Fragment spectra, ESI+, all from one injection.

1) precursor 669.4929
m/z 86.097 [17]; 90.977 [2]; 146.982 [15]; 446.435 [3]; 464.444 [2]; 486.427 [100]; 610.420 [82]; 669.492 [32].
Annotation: A weak lead: SM 30:1;O2, C35H71N2O6P, [M+Na]+. RT 6.3 min. CE 25.
Peaks: m/z 86.097 C5H12N+ | m/z 146.982 C2H5NaO4P+ | m/z 486.427 C30H57NNaO2+ | m/z 610.420 C32H62NNaO6P+ | m/z 669.492 precursor

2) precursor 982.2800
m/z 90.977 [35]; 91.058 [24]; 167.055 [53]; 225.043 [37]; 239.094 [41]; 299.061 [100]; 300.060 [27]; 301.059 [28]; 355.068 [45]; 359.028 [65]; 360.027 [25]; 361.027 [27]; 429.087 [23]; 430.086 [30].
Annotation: Reads as siloxane background ion. RT 5.9 min. CE 25.

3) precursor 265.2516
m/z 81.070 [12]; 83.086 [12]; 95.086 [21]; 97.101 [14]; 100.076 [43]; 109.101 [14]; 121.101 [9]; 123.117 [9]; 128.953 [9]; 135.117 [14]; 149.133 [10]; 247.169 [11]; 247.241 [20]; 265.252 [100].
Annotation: Ion formula C18H33O+; adduct and structure open. RT 6.3 min. CE 25.
Peaks: m/z 81.070 C6H9+ | m/z 83.086 C6H11+ | m/z 95.086 C7H11+ | m/z 97.101 C7H13+ | m/z 109.101 C8H13+ | m/z 121.101 C9H13+ | m/z 123.117 C9H15+ | m/z 135.117 C10H15+ | m/z 149.133 C11H17+ | m/z 247.241 C18H31+ | m/z 265.252 precursor

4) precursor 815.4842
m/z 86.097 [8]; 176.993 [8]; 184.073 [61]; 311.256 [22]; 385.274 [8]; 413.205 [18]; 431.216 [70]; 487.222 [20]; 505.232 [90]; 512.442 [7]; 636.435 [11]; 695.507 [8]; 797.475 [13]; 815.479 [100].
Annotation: Precursor loses H2O to 797.475. Fragments with one fitting formula: 86.097 C5H12N+. Formula: undetermined. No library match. RT 6.6 min. CE 25.

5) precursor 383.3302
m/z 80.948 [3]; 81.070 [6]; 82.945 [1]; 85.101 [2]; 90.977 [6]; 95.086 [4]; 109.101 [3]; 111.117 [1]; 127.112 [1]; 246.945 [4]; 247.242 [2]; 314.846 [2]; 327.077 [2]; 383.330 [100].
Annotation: Tentative composition C27H43O+. The call may need more than this one scan. RT 6.1 min. CE 25.
Peaks: m/z 81.070 C6H9+ | m/z 85.101 C6H13+ | m/z 95.086 C7H11+ | m/z 109.101 C8H13+ | m/z 111.117 C8H15+ | m/z 127.112 C8H15O+ | m/z 247.242 C18H31+ | m/z 383.330 precursor
Chance of each structure: 3,5-cholestadien-7-one, CC(C)CCCC(C)C1CCC2C3C(=O)C=C4C=CCCC4(C)C3CCC12C as [M+H]+: 37% | CC(C)CCCC(C)C1CCC2C3=CC=C4CC(=O)CCC4(C)C3CCC21C as [M+H]+: 9% | 7-Oxocholesterol, CC(C)CCCC(C)C1CCC2C3C(=O)C=C4CC(O)CCC4(C)C3CCC12C as [M+H-H2O]+: 3% | CC(C)CCCC(C)C1CCC2C3C(C=O)=C4C=CCCC4(C)C3CCC12C as [M+H]+: 3% | not listed: 48%

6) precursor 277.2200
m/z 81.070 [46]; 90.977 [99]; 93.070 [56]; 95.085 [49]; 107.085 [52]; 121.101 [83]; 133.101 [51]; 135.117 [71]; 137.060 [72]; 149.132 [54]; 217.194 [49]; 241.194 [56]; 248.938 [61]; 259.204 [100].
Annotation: Formula: undetermined. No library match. RT 6.5 min. CE 25.

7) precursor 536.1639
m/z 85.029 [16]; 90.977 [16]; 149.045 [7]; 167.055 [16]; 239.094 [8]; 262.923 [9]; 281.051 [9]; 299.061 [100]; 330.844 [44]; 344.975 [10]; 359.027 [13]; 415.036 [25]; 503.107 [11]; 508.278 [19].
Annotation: Reads as siloxane background ion. RT 6.1 min. CE 25.

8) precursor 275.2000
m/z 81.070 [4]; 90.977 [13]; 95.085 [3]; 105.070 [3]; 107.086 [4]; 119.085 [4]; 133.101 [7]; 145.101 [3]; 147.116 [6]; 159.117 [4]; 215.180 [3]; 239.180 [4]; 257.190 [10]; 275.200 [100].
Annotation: Ion formula C18H27O2+; adduct and structure open. Possibly formed in the source. RT 6.4 min. CE 25.
Peaks: m/z 81.070 C6H9+ | m/z 95.085 C7H11+ | m/z 105.070 C8H9+ | m/z 107.086 C8H11+ | m/z 119.085 C9H11+ | m/z 133.101 C10H13+ | m/z 145.101 C11H13+ | m/z 147.116 C11H15+ | m/z 159.117 C12H15+ | m/z 215.180 C16H23+ | m/z 239.180 C18H23+ | m/z 257.190 C18H25O+ | m/z 275.200 precursor

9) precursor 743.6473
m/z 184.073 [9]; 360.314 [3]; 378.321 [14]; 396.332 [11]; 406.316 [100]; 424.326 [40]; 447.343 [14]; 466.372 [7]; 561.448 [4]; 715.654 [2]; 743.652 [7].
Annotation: Candidate ion formulas, none certain: C43H87N2O7+ 0.14. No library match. RT 6.2 min. CE 25.

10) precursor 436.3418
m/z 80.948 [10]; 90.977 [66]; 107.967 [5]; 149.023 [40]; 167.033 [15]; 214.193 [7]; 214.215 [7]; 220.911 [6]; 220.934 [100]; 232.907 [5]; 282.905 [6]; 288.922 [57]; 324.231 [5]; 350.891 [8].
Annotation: Tentative composition C26H46NO4+. Another ion of the same compound would help confirm this. Some main peaks are unassigned, so the spectrum may be mixed. RT 6.0 min. CE 25.

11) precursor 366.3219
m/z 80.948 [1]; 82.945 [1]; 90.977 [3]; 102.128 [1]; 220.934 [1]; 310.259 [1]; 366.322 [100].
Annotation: Precursor loses C4H8 to 310.259. Fragments with one fitting formula: 102.128 C6H16N+. Formula: undetermined. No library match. RT 6.4 min. CE 25.

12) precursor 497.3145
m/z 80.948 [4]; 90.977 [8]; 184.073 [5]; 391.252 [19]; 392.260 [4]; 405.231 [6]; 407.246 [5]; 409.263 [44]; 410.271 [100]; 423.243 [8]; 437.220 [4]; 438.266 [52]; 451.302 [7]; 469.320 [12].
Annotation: Candidate ion formulas, none certain: C24H51O6P2+ 0.43. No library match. RT 6.2 min. CE 25.

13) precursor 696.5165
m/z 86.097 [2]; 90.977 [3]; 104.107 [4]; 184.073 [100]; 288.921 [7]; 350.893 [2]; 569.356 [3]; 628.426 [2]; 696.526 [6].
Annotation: Candidate ion formulas, none certain: C36H75NO9P+ 0.38. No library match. RT 6.1 min. CE 25.

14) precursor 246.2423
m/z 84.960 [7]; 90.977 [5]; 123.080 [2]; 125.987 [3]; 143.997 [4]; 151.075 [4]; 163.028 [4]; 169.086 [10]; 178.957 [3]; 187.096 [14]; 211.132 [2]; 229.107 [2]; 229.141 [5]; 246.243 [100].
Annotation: Formula: undetermined. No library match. RT 5.5 min. CE 25.

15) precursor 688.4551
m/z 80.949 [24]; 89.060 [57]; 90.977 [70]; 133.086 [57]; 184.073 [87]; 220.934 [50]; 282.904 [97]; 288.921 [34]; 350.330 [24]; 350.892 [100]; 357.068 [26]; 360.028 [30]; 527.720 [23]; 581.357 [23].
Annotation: Fragments with one fitting formula: 133.086 C6H13O3+, 89.060 C4H9O2+. Possible markers: 133.086 (polyethylene glycol unit), 89.060 (polyethylene glycol unit). Formula: undetermined. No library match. RT 6.2 min. CE 25.

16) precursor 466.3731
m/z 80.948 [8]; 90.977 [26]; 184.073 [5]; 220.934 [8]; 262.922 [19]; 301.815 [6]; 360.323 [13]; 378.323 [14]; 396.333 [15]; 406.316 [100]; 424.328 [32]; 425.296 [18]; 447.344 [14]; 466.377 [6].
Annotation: Precursor loses C3H6 to 424.328. Formula: undetermined. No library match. RT 6.2 min. CE 25.

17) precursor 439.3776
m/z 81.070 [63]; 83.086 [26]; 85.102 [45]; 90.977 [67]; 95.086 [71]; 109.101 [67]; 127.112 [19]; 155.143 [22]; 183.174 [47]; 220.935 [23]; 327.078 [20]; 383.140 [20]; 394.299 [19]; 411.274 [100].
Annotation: Fragments with one fitting formula: 155.143 C10H19O+, 127.112 C8H15O+, 109.101 C8H13+, 95.086 C7H11+, 85.102 C6H13+, 83.086 C6H11+, 81.070 C6H9+. Formula: undetermined. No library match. RT 6.1 min. CE 25.

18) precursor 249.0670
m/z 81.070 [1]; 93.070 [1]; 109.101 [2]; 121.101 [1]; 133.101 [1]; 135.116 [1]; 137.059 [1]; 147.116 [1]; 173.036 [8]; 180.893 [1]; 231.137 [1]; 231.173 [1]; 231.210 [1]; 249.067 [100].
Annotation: Candidate ion formulas, none certain: C13H14O3P+ 0.56; C14H14ClO2+ 0.44. If C13H14O3P+: fragment formulas: 173.036 C7H10O3P+, 133.101 C10H13+, 93.070 C7H9+, 81.070 C6H9+. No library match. RT 5.4 min. CE 25.

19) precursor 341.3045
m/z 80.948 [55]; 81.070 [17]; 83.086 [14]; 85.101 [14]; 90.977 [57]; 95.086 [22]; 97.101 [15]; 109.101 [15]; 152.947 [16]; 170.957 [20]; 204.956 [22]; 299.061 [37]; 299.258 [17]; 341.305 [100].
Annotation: Tentative composition C21H41O3+. The call may need more than this one scan. RT 5.8 min. CE 25.

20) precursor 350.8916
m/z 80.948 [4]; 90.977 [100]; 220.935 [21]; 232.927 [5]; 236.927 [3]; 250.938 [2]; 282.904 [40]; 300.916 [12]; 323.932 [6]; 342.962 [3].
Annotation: Reads as inorganic or metal-containing ion. RT 6.4 min. CE 25.

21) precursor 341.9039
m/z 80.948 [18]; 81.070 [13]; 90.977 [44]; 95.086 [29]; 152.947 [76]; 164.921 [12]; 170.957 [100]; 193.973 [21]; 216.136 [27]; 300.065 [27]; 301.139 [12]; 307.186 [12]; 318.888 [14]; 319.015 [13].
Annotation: Reads as inorganic or metal-containing ion. RT 5.7 min. CE 25.

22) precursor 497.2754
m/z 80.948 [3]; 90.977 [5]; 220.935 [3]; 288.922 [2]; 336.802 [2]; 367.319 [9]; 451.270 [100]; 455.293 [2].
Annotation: Candidate ion formulas, none certain: C27H37N4O5+ 0.13. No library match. RT 6.0 min. CE 25.

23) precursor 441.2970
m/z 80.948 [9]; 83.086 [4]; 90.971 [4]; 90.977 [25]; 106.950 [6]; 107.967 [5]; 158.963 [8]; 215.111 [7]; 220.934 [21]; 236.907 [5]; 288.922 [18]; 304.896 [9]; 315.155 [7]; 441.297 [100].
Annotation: Ion formula C26H42NaO4+; adduct and structure open. Another ion of the same compound would help confirm this. RT 6.0 min. CE 25.

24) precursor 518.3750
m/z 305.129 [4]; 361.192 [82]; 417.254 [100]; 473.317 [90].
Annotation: Candidate ion formulas, none certain: C31H53NO3P+ 0.17. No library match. RT 5.4 min. CE 25.

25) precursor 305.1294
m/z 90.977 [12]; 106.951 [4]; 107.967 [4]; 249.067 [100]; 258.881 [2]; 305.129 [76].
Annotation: Precursor loses C4H8 to 249.067. Candidate ion formulas, none certain: C17H22O3P+ 0.31. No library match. The spectrum may be mixed. RT 5.4 min. CE 25.

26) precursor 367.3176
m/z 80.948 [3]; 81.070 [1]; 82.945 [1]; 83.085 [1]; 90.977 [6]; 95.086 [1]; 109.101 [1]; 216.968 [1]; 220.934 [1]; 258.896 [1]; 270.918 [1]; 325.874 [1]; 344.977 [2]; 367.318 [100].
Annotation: Fragments with one fitting formula: 109.101 C8H13+, 83.085 C6H11+, 81.070 C6H9+. Formula: undetermined. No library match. RT 6.0 min. CE 25.

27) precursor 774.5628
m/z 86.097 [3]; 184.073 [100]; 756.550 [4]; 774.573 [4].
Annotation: Ion C42H81NO9P+, likely [M+H]+ of C42H80NO9P; structure open. Likely class: Glycerophospholipids. RT 6.4 min. CE 25.
Peaks: m/z 184.073 C5H15NO4P+ | m/z 774.573 precursor

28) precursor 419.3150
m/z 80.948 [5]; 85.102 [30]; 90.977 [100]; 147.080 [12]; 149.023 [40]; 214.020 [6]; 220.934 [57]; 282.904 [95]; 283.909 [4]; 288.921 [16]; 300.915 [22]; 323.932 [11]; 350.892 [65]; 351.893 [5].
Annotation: Ion formula C26H43O4+; adduct and structure open. Some main peaks are unassigned, so the spectrum may be mixed. The spectrum may be mixed. RT 6.1 min. CE 25.

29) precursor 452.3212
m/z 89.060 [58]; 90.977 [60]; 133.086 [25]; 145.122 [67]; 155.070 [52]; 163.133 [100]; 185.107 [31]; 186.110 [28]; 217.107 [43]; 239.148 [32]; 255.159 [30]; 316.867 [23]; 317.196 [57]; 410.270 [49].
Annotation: [M+NH4]+ of C22H42O8; probably Bis[2-(2-butoxyethoxy)ethyl] hexandioate, CCCCOCCOCCOC(=O)CCCCC(=O)OCCOCCOCCCC or a near isomer. The spectrum may be mixed. RT 6.5 min. CE 25.
Peaks: m/z 89.060 C4H9O2+ | m/z 133.086 C6H13O3+ | m/z 145.122 C8H17O2+ | m/z 155.070 C8H11O3+ | m/z 163.133 C8H19O3+ | m/z 217.107 C10H17O5+
Chance of each structure for C22H42O8 [M+NH4]+: Bis[2-(2-butoxyethoxy)ethyl] hexandioate, CCCCOCCOCCOC(=O)CCCCC(=O)OCCOCCOCCCC: 33% | bis[2-(2-butoxyethoxy)ethyl] 2-propylpropanedioate, CCCCOCCOCCOC(=O)C(CCC)C(=O)OCCOCCOCCCC: 4% | bis[2-[2-(2-methylpropoxy)ethoxy]ethyl] hexanedioate, CC(C)COCCOCCOC(=O)CCCCC(=O)OCCOCCOCC(C)C: 4% | bis[2-(2-butoxyethoxy)ethyl] 3-methylpentanedioate, CCCCOCCOCCOC(=O)CC(C)CC(=O)OCCOCCOCCCC: 3% | not listed: 56%

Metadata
Organism: Homo sapiens
Mass spectrometer: ABI Sciex 6600 TripleTOF
Material: Cultured cells
Strain: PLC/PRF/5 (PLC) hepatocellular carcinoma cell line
Genotype: circLARP2 knockout
Sample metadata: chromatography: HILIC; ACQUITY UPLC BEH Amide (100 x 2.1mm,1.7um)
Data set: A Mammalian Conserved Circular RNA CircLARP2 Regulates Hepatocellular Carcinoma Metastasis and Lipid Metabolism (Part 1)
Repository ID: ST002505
